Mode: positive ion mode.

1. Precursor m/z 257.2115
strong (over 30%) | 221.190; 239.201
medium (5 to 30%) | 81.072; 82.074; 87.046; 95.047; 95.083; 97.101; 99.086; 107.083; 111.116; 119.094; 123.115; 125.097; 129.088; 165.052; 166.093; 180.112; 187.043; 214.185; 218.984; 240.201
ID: Composition C15H29O3+; not identified further. Retention time: 294 s.

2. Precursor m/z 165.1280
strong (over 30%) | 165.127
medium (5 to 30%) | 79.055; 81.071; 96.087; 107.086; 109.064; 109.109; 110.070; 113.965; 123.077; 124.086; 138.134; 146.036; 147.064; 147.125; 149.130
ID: C11H17O+; most likely C11H16O as [M+H]+. No structure assigned. Retention time: 294 s.

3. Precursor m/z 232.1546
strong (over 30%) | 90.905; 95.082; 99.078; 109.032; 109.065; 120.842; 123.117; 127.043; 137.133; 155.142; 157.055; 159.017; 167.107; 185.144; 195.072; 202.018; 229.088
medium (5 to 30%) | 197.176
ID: Ion formula probably C11H22NO4+. This scan alone may not settle the call. Much of the strong signal is not assigned to this ion. Retention time: 297 s.

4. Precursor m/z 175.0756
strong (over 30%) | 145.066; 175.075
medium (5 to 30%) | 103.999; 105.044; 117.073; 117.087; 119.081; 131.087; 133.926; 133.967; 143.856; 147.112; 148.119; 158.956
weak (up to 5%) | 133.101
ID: Ion formula probably C11H11O2+. Retention time: 299 s.

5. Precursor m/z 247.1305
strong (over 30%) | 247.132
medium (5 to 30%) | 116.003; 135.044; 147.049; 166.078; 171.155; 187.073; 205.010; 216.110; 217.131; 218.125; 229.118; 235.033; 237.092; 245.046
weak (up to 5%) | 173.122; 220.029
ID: Composition C13H20NaO3+; not identified further. This ion alone may not settle the call. Retention time: 299 s.

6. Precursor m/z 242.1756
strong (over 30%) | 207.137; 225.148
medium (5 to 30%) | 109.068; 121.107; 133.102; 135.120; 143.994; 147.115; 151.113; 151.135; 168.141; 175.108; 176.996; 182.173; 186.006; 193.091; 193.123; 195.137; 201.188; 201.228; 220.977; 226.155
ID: Ion formula probably C13H24NO3+. (p = 0.85). Retention time: 299 s.
Structure candidates for C13H20O3 [M+NH4]+, most likely first: Methyl jasmonate, CCC=CCC1C(=O)CCC1CC(=O)OC (0.06); Annuionone A, CC(=O)CCC1C2(C)COC1(C)CC(=O)C2 (0.05); other (0.89)
Peak formulas, by exact mass: m/z 225.148 C13H21O3+ (loss of NH3); m/z 207.137 C13H19O2+ (loss of H2O + NH3); m/z 195.137 C12H19O2+ (loss of CH5NO); m/z 193.123 C12H17O2+ (loss of CH7NO); m/z 151.113 C10H15O+ (loss of C3H9NO2); m/z 133.102 C10H13+

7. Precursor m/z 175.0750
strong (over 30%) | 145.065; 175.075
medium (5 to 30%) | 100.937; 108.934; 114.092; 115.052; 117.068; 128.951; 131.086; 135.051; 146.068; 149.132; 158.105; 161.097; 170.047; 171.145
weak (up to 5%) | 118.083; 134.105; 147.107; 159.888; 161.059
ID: Ion formula probably C11H11O2+. Retention time: 299 s.

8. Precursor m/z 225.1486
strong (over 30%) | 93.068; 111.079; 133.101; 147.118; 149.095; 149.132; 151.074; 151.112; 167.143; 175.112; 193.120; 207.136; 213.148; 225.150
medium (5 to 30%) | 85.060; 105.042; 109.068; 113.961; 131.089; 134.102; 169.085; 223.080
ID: Likely Methyl jasmonate, CCC=CCC1C(=O)CCC1CC(=O)OC (C13H20O3, [M+H]+). (p = 0.77). Retention time: 301 s.
Structure candidates for C13H20O3 [M+H]+, most likely first: Methyl jasmonate, CCC=CCC1C(=O)CCC1CC(=O)OC (0.77); CCC=CCC12OC1CCC2CC(=O)OC (0.06); methyl 2-[3-oxo-4-[(Z)-pent-2-enyl]cyclopentyl]acetate, CCC=CCC1CC(CC(=O)OC)CC1=O (0.03); other (0.14)
Peak formulas, by exact mass: m/z 225.150 C13H21O3+ (precursor); m/z 175.112 C12H15O+ (loss of CH6O2); m/z 169.085 C9H13O3+ from *CC1C(=O)CCC1CC(=O)OC; m/z 167.143 C11H19O+ from *CC1CCC(=O)C1CC=CCC; m/z 151.112 C10H15O+ from *C1CCC(=O)C1CC=CCC; m/z 149.132 C11H17+ (loss of C2H4O3); m/z 149.095 C10H13O+ (loss of C3H8O2); m/z 147.118 C11H15+ (loss of C2H6O3); m/z 133.101 C10H13+ (loss of C3H8O3); m/z 111.079 C7H11O+

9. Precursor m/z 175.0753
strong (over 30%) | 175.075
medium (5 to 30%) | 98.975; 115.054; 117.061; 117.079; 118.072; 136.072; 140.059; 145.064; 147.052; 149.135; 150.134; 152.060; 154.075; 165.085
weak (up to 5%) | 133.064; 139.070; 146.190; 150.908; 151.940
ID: C11H11O2+; most likely C11H10O2 as [M+H]+. No structure assigned. Retention time: 301 s.

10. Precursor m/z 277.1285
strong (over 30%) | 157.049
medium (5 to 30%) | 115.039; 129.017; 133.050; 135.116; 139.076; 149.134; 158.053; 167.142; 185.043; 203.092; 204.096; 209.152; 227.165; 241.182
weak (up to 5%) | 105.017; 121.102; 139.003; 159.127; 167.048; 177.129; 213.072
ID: [M+H]+ of C12H20O7; best candidate, uncertain: Triethyl citrate, CCOC(=O)CC(O)(CC(=O)OCC)C(=O)OCC. (p = 0.62). Retention time: 302 s.
Structure candidates for C12H20O7 [M+H]+, most likely first: Triethyl citrate, CCOC(=O)CC(O)(CC(=O)OCC)C(=O)OCC (0.62); other (0.38)
Peak formulas, by exact mass: m/z 203.092 C9H15O5+ (loss of C3H6O2); m/z 157.049 C7H9O4+; m/z 139.076 C8H11O2+; m/z 135.116 C10H15+; m/z 133.050 C5H9O4+; m/z 129.017 C5H5O4+; m/z 115.039 C5H7O3+; m/z 105.017 C3H5O4+

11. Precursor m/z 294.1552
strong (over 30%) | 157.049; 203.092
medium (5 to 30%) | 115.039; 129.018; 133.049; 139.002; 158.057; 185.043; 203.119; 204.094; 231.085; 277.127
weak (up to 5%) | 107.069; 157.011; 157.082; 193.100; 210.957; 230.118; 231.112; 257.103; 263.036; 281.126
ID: Tentatively Triethyl citrate, CCOC(=O)CC(O)(CC(=O)OCC)C(=O)OCC or a related isomer (C12H20O7, [M+NH4]+). (p = 0.62). Retention time: 302 s.
Structure candidates for C12H20O7 [M+NH4]+, most likely first: Triethyl citrate, CCOC(=O)CC(O)(CC(=O)OCC)C(=O)OCC (0.22); CCOC(=O)C1OC(C)(OCC)OC1C(=O)OCC (0.12); CCOC(=O)C(O)C1CCC(C(O)C(=O)OCC)O1 (0.08); triethyl 1-hydroxypropane-1,2,3-tricarboxylate, CCOC(=O)CC(C(=O)OCC)C(O)C(=O)OCC (0.07); diethyl 3-hydroxy-3-(2-methoxyacetyl)pentanedioate, CCOC(=O)CC(O)(CC(=O)OCC)C(=O)COC (0.05); other (0.46)
Peak formulas, by exact mass: m/z 277.127 C12H21O7+ (loss of NH3); m/z 231.085 C10H15O6+ (loss of C2H9NO); m/z 203.092 C9H15O5+ (loss of C3H9NO2); m/z 157.049 C7H9O4+; m/z 133.049 C5H9O4+; m/z 129.018 C5H5O4+; m/z 115.039 C5H7O3+

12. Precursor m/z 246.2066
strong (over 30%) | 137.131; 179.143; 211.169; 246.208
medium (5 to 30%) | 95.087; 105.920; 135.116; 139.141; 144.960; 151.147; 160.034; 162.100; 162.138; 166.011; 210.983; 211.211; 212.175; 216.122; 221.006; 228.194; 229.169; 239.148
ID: Ion formula probably C13H28NO3+. (p = 0.79). Retention time: 303 s.
Peak formulas, by exact mass: m/z 246.208 C13H28NO3+ (precursor); m/z 211.169 C13H23O2+ (loss of H2O + NH3); m/z 179.143 C12H19O+ (loss of CH9NO2); m/z 151.147 C11H19+ (loss of C2H9NO3); m/z 137.131 C10H17+; m/z 135.116 C10H15+

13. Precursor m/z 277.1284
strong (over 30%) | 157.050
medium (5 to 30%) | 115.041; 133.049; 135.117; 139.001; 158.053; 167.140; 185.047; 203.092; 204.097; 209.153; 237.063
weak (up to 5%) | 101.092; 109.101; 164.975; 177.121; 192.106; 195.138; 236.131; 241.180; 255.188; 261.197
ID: [M+H]+ of C12H20O7; best candidate, uncertain: Triethyl citrate, CCOC(=O)CC(O)(CC(=O)OCC)C(=O)OCC. (p = 0.57). Retention time: 303 s.
Structure candidates for C12H20O7 [M+H]+, most likely first: Triethyl citrate, CCOC(=O)CC(O)(CC(=O)OCC)C(=O)OCC (0.57); other (0.43)
Peak formulas, by exact mass: m/z 203.092 C9H15O5+ (loss of C3H6O2); m/z 157.050 C7H9O4+; m/z 135.117 C10H15+; m/z 133.049 C5H9O4+

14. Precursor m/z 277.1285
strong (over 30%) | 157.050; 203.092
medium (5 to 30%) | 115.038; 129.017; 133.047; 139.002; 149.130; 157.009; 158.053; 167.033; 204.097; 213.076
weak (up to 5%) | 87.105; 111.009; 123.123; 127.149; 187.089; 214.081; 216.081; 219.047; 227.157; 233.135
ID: [M+H]+ of C12H20O7; best candidate, uncertain: Triethyl citrate, CCOC(=O)CC(O)(CC(=O)OCC)C(=O)OCC. (p = 0.62). Retention time: 306 s.
Structure candidates for C12H20O7 [M+H]+, most likely first: Triethyl citrate, CCOC(=O)CC(O)(CC(=O)OCC)C(=O)OCC (0.62); other (0.38)
Peak formulas, by exact mass: m/z 213.076 C10H13O5+ (loss of C2H8O2); m/z 203.092 C9H15O5+ (loss of C3H6O2); m/z 157.050 C7H9O4+; m/z 129.017 C5H5O4+; m/z 115.038 C5H7O3+; m/z 111.009 C5H3O3+

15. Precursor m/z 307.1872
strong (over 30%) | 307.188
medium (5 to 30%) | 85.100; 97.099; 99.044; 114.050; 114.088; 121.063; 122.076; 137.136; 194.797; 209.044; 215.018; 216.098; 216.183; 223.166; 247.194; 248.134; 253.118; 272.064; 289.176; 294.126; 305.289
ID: Precursor loses H2O to 289.176. Fragments with one fitting formula: 85.100 C6H13+. Retention time: 307 s.

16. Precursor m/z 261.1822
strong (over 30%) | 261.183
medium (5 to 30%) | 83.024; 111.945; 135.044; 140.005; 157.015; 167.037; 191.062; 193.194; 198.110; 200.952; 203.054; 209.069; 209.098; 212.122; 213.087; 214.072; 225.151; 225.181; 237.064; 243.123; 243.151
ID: No annotation. Retention time: 307 s.

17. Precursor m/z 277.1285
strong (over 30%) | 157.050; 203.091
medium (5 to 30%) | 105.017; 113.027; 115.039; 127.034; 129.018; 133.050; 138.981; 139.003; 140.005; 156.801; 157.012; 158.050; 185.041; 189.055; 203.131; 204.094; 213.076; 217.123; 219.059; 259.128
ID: [M+H]+ of C12H20O7; best candidate, uncertain: Triethyl citrate, CCOC(=O)CC(O)(CC(=O)OCC)C(=O)OCC. (p = 0.62). Retention time: 308 s.
Structure candidates for C12H20O7 [M+H]+, most likely first: Triethyl citrate, CCOC(=O)CC(O)(CC(=O)OCC)C(=O)OCC (0.62); other (0.38)
Peak formulas, by exact mass: m/z 213.076 C10H13O5+ (loss of C2H8O2); m/z 203.091 C9H15O5+ (loss of C3H6O2); m/z 189.055 C11H9O3+ (loss of CH12O4); m/z 157.050 C7H9O4+; m/z 133.050 C5H9O4+; m/z 129.018 C5H5O4+; m/z 115.039 C5H7O3+; m/z 105.017 C3H5O4+

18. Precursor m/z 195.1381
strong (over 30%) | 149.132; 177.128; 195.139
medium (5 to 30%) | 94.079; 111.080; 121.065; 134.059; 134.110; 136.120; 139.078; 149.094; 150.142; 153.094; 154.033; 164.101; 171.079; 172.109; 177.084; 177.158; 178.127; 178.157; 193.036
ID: Composition C12H19O2+; not identified further. Retention time: 308 s.

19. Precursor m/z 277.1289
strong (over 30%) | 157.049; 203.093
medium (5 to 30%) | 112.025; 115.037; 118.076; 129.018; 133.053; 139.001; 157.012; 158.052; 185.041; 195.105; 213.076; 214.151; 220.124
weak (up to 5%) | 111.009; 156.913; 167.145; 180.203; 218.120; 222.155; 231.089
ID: [M+H]+ of C12H20O7; best candidate, uncertain: Triethyl citrate, CCOC(=O)CC(O)(CC(=O)OCC)C(=O)OCC. (p = 0.62). Retention time: 309 s.
Structure candidates for C12H20O7 [M+H]+, most likely first: Triethyl citrate, CCOC(=O)CC(O)(CC(=O)OCC)C(=O)OCC (0.62); other (0.38)
Peak formulas, by exact mass: m/z 213.076 C10H13O5+ (loss of C2H8O2); m/z 203.093 C9H15O5+ (loss of C3H6O2); m/z 157.049 C7H9O4+; m/z 129.018 C5H5O4+; m/z 111.009 C5H3O3+

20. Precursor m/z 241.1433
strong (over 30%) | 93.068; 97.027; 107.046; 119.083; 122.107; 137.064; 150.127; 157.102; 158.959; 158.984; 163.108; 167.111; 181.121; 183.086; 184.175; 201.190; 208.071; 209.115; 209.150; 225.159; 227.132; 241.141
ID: Ion formula probably C13H21O4+. Much of the strong signal is not assigned to this ion. Retention time: 311 s.

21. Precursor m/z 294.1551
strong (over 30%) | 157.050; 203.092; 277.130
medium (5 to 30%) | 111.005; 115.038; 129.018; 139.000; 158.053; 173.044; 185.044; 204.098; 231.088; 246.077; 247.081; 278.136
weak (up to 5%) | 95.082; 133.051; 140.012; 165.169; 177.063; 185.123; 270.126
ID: Tentatively Triethyl citrate, CCOC(=O)CC(O)(CC(=O)OCC)C(=O)OCC or a related isomer (C12H20O7, [M+NH4]+). (p = 0.62). Retention time: 316 s.
Structure candidates for C12H20O7 [M+NH4]+, most likely first: Triethyl citrate, CCOC(=O)CC(O)(CC(=O)OCC)C(=O)OCC (0.22); CCOC(=O)C1OC(C)(OCC)OC1C(=O)OCC (0.12); CCOC(=O)C(O)C1CCC(C(O)C(=O)OCC)O1 (0.08); triethyl 1-hydroxypropane-1,2,3-tricarboxylate, CCOC(=O)CC(C(=O)OCC)C(O)C(=O)OCC (0.07); diethyl 3-hydroxy-3-(2-methoxyacetyl)pentanedioate, CCOC(=O)CC(O)(CC(=O)OCC)C(=O)COC (0.05); other (0.46)
Peak formulas, by exact mass: m/z 277.130 C12H21O7+ (loss of NH3); m/z 203.092 C9H15O5+ (loss of C3H9NO2); m/z 157.050 C7H9O4+; m/z 129.018 C5H5O4+; m/z 115.038 C5H7O3+

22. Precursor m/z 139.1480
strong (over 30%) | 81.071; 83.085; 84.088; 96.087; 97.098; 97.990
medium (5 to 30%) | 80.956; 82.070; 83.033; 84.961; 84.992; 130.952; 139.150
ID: Composition C10H19+; not identified further. Much of the strong signal is not assigned to this ion. Retention time: 317 s.

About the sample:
Organism listed for the study: Homo sapiens
Instrument: maXis
Method: UPLC-Q-TOF maXis positive mode
Material: personal beauty product
Project: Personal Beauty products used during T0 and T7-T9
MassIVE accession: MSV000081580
